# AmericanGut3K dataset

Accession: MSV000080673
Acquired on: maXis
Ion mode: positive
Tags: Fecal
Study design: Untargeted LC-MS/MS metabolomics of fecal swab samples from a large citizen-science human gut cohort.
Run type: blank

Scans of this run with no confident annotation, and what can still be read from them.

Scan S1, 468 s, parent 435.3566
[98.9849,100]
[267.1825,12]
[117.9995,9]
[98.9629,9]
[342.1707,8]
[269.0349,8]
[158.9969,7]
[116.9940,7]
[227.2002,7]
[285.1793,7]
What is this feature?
Ion formula probably C24H48N2NaO3+.
Chance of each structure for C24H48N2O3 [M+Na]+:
  2-amino-6-(octadecanoylamino)hexanoic acid, CCCCCCCCCCCCCCCCCC(=O)NCCCCC(N)C(=O)O, p=0.46
  something else, p=0.54
Peaks:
  227.2002 C14H27O2+

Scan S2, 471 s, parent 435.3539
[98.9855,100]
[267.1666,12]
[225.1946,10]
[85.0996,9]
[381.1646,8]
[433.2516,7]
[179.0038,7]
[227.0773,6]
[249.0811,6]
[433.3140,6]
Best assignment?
Ion formula probably C24H48N2NaO3+. This scan alone may not settle the call.

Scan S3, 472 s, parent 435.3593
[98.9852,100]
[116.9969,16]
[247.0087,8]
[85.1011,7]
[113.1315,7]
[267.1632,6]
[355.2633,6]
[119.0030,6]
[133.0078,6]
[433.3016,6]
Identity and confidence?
Ion formula probably C24H52O4P+. This scan alone may not settle the call.

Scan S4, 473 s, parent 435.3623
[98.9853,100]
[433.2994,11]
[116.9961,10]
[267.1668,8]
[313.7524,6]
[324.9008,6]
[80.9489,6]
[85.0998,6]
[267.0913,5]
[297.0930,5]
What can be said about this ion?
Ion formula C24H52O4P+; adduct and structure open. This scan alone may not settle the call.

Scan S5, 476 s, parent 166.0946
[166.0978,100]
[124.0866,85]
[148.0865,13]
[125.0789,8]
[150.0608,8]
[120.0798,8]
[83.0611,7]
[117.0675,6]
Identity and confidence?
Ion C8H12N3O+, likely [M+H]+ of C8H11N3O; structure open.
Chance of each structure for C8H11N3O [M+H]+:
  CC(=O)Nc1ccc(C)c(N)n1 (in silico), p=0.08
  CC(=O)Nc1cc(C)cc(N)n1 (in silico), p=0.04
  CC(=O)Nc1nc(N)ccc1C (in silico), p=0.03
  something else, p=0.85
Peaks:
  166.0978 C8H12N3O+ (precursor)
  148.0865 C8H10N3+
  124.0866 C6H10N3+
  83.0611 C4H7N2+

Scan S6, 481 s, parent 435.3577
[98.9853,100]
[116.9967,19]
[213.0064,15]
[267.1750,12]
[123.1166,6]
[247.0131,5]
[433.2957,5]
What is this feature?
Ion formula C24H52O4P+; adduct and structure open. This scan alone may not settle the call.

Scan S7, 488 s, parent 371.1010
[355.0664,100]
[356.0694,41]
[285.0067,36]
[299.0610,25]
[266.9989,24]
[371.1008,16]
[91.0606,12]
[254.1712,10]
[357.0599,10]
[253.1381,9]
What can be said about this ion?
Likely siloxane background ion.

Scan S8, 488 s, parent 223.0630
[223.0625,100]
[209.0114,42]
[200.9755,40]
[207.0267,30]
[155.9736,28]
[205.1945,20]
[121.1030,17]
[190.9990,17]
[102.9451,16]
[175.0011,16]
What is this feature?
Ion formula probably C9H19S3+. This scan alone may not settle the call. Some main peaks are unassigned, so the spectrum may be mixed.

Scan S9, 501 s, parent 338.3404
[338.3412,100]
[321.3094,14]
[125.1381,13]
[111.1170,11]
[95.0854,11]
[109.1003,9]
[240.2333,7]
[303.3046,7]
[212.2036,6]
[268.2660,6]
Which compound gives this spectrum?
Ion formula C22H44NO+; adduct and structure open. This scan alone may not settle the call.

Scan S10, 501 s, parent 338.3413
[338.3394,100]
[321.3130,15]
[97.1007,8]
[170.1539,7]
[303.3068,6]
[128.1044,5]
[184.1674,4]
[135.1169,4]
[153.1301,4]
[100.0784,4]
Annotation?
Likely the lipid FA 22:1 amide (C22H43NO, [M+H]+).

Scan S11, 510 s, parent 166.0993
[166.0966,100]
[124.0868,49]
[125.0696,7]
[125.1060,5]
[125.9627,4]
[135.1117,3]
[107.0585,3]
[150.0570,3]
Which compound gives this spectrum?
Ion C8H12N3O+, likely [M+H]+ of C8H11N3O; structure open.
Chance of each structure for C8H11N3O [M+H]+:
  N-(2,4-diaminophenyl)acetamide, CC(=O)Nc1ccc(N)cc1N, p=0.06
  CC(=O)Nc1ccc(C)c(N)n1 (in silico), p=0.05
  CC(=O)Nc1nc(N)ccc1C (in silico), p=0.04
  CC(=O)Nc1cc(C)cc(N)n1 (in silico), p=0.04
  something else, p=0.81
Peaks:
  166.0966 C8H12N3O+ (precursor)
  125.0696 C6H9N2O+
  124.0868 C6H10N3+

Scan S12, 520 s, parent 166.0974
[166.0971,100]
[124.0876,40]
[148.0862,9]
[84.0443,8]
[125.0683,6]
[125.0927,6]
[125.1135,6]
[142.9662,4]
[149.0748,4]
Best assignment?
Ion C8H12N3O+, likely [M+H]+ of C8H11N3O; structure open.

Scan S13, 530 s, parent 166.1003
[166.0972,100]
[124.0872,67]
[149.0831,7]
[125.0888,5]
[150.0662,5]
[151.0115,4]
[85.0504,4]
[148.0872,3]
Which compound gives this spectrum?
Ion C8H12N3O+, likely [M+H]+ of C8H11N3O; structure open.
Chance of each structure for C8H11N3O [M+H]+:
  CC(=O)Nc1ccc(C)c(N)n1 (in silico), p=0.08
  N-(2,4-diaminophenyl)acetamide, CC(=O)Nc1ccc(N)cc1N, p=0.08
  CC(=O)Nc1nc(N)ccc1C (in silico), p=0.04
  CC(=O)Nc1cc(C)cc(N)n1 (in silico), p=0.04
  something else, p=0.76
Peaks:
  166.0972 C8H12N3O+ (precursor)
  150.0662 C7H8N3O+
  148.0872 C8H10N3+
  124.0872 C6H10N3+

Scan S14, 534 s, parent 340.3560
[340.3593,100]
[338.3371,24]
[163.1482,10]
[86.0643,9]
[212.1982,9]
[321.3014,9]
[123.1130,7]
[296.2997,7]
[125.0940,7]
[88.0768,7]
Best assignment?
No annotation.

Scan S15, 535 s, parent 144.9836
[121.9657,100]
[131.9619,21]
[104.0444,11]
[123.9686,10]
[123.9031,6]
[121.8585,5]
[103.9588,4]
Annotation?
Ion formula probably C5H2N2NaS+. This scan alone may not settle the call. Some main peaks are unassigned, so the spectrum may be mixed.

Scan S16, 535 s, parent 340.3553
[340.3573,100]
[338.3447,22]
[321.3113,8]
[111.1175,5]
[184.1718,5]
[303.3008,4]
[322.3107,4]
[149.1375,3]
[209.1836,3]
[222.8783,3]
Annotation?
Ion formula probably C22H46NO+. This scan alone may not settle the call.

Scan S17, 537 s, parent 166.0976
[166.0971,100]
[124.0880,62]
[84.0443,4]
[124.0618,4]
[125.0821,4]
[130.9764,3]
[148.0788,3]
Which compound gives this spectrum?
Ion C8H12N3O+, likely [M+H]+ of C8H11N3O; structure open.

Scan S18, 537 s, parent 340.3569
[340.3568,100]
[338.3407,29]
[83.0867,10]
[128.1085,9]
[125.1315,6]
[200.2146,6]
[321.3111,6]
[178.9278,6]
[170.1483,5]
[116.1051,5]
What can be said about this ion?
Ion formula probably C22H46NO+.

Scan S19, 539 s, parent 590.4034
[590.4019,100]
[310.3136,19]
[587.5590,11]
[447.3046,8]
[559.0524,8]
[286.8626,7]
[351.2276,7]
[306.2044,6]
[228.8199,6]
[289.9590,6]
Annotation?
Ion formula probably C32H57NNaO7+. This ion alone may not settle the call.

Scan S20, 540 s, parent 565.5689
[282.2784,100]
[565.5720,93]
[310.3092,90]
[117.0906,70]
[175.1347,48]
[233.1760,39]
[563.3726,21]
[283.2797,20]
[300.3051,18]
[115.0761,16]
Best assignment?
Formula candidates: C36H73N2O2+, score 0.12. By mass alone: 115.0761 C6H11O2+.

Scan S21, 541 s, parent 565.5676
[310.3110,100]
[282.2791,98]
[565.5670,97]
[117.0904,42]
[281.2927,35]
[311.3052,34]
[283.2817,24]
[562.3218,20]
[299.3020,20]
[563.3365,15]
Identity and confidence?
Ion formula probably C36H73N2O2+. This scan alone may not settle the call.
Chance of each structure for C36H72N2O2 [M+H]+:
  N-[2-(hexadecanoylamino)ethyl]octadecanamide, CCCCCCCCCCCCCCCCCC(=O)NCCNC(=O)CCCCCCCCCCCCCCC, p=0.15
  N-[4-(hexadecanoylamino)butyl]hexadecanamide, CCCCCCCCCCCCCCCC(=O)NCCCCNC(=O)CCCCCCCCCCCCCCC, p=0.09
  something else, p=0.76
Peaks:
  565.5670 C36H73N2O2+ (precursor)
  311.3052 C19H39N2O+
  310.3110 C20H40NO+
  282.2791 C18H36NO+
  281.2927 C18H37N2+
  117.0904 C6H13O2+

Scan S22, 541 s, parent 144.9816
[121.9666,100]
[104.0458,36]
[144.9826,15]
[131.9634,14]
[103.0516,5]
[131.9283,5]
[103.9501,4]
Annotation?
Ion formula probably C2H7ClO3P+. This scan alone may not settle the call. Some main peaks are unassigned, so the spectrum may be mixed.

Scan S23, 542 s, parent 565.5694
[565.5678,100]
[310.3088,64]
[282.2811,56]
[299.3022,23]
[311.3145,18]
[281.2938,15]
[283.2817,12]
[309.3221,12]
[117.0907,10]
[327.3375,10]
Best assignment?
Ion formula probably C36H73N2O2+. This scan alone may not settle the call.

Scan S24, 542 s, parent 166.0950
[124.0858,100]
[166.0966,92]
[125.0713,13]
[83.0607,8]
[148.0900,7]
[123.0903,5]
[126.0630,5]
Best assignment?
Ion C8H12N3O+, likely [M+H]+ of C8H11N3O; structure open.
Chance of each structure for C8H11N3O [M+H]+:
  CC(=O)Nc1ccc(C)c(N)n1 (in silico), p=0.08
  CC(=O)Nc1cc(C)cc(N)n1 (in silico), p=0.04
  CC(=O)Nc1nc(N)ccc1C (in silico), p=0.03
  something else, p=0.85
Peaks:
  166.0966 C8H12N3O+ (precursor)
  125.0713 C6H9N2O+
  124.0858 C6H10N3+
  83.0607 C4H7N2+

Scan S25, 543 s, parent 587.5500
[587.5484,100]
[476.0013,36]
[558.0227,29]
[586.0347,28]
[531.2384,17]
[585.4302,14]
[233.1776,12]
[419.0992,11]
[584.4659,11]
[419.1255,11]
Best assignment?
Ion formula probably C36H72N2NaO2+. This ion alone may not settle the call. Some main peaks are unassigned, so the spectrum may be mixed.

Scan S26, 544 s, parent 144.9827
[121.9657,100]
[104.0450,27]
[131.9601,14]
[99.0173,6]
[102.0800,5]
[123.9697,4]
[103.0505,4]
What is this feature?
Ion formula probably C5H2N2NaS+. This scan alone may not settle the call. Some main peaks are unassigned, so the spectrum may be mixed.

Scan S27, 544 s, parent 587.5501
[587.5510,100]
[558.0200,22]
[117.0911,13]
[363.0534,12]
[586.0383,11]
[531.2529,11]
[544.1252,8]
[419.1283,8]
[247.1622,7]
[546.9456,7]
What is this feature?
Ion formula probably C36H72N2NaO2+. This ion alone may not settle the call.

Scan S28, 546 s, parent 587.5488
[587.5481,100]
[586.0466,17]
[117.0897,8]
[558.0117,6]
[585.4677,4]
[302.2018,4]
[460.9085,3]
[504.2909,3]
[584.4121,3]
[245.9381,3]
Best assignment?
Ion formula probably C36H72N2NaO2+. This ion alone may not settle the call.

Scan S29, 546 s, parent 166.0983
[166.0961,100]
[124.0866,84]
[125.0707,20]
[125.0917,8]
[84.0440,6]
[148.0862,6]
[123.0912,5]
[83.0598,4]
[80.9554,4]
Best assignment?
Ion C8H12N3O+, likely [M+H]+ of C8H11N3O; structure open.
Chance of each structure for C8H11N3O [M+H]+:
  N-(2,4-diaminophenyl)acetamide, CC(=O)Nc1ccc(N)cc1N, p=0.06
  CC(=O)Nc1ccc(C)c(N)n1 (in silico), p=0.05
  CC(=O)Nc1nc(N)ccc1C (in silico), p=0.04
  CC(=O)Nc1cc(C)cc(N)n1 (in silico), p=0.04
  something else, p=0.81
Peaks:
  166.0961 C8H12N3O+ (precursor)
  148.0862 C8H10N3+
  125.0707 C6H9N2O+
  124.0866 C6H10N3+
  123.0912 C7H11N2+
  84.0440 C4H6NO+
  83.0598 C4H7N2+

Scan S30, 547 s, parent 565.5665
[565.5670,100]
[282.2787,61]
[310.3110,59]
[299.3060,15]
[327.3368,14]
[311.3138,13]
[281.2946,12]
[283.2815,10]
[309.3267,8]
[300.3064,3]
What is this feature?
[M+H]+ of C36H72N2O2; probably N-[2-(hexadecanoylamino)ethyl]octadecanamide, CCCCCCCCCCCCCCCCCC(=O)NCCNC(=O)CCCCCCCCCCCCCCC or a near isomer.
Chance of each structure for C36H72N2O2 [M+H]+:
  N-[2-(hexadecanoylamino)ethyl]octadecanamide, CCCCCCCCCCCCCCCCCC(=O)NCCNC(=O)CCCCCCCCCCCCCCC, p=0.73
  something else, p=0.27
Peaks:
  565.5670 C36H73N2O2+ (precursor)
  327.3368 C20H43N2O+
  310.3110 C20H40NO+
  309.3267 C20H41N2+
  299.3060 C18H39N2O+
  282.2787 C18H36NO+
  281.2946 C18H37N2+

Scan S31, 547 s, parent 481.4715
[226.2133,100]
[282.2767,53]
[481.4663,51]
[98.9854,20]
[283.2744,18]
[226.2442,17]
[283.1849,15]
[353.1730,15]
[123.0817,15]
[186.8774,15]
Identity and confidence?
Ion formula C30H61N2O2+; adduct and structure open. This scan alone may not settle the call.

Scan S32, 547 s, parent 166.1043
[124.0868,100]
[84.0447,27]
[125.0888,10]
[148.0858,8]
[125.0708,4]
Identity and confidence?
No confident match or formula.

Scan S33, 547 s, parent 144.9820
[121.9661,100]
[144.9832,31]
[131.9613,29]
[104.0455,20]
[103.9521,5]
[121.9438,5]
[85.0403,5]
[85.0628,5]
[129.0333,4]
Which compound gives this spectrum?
Ion formula probably C5H2N2NaS+. This scan alone may not settle the call. Some main peaks are unassigned, so the spectrum may be mixed.

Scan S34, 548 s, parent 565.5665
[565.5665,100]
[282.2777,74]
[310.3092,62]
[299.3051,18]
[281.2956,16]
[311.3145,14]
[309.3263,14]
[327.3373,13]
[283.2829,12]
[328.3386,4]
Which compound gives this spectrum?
[M+H]+ of C36H72N2O2; probably N-[2-(hexadecanoylamino)ethyl]octadecanamide, CCCCCCCCCCCCCCCCCC(=O)NCCNC(=O)CCCCCCCCCCCCCCC or a near isomer. Likely class: Fatty Acyls.
Chance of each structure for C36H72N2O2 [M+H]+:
  N-[2-(hexadecanoylamino)ethyl]octadecanamide, CCCCCCCCCCCCCCCCCC(=O)NCCNC(=O)CCCCCCCCCCCCCCC, p=0.73
  something else, p=0.27
Peaks:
  565.5665 C36H73N2O2+ (precursor)
  327.3373 C20H43N2O+
  310.3092 C20H40NO+
  309.3263 C20H41N2+
  299.3051 C18H39N2O+
  282.2777 C18H36NO+
  281.2956 C18H37N2+
